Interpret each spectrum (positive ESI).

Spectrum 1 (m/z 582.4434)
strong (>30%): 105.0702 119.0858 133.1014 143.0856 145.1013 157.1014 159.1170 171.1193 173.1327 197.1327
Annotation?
Low-mass fragments fit 173.1327 C13H17+, 159.1170 C12H15+, 157.1014 C12H13+, 145.1013 C11H13+, 143.0856 C11H11+, 133.1014 C10H13+, 119.0858 C9H11+, 105.0702 C8H9+. Tentative formulas, best first: C37H61NO2P+, score 0.09. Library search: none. tR 6.5 min.

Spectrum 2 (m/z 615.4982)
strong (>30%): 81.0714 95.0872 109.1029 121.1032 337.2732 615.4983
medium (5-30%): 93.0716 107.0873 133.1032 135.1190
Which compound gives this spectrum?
Composition C39H67O5+; not identified further. A better scan would help confirm this. Some main peaks are unassigned, so the spectrum may be mixed. tR 6.5 min.

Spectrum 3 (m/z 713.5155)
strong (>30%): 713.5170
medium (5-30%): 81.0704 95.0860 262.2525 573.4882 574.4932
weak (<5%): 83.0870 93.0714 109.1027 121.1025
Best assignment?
Low-mass fragments fit 95.0860 C7H11+, 81.0704 C6H9+. No confident formula. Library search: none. tR 6.5 min.

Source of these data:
Source: Zea mays
MS platform: Q-Exactive
Run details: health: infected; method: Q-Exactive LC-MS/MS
Data set: 3D-Maize I
Accession: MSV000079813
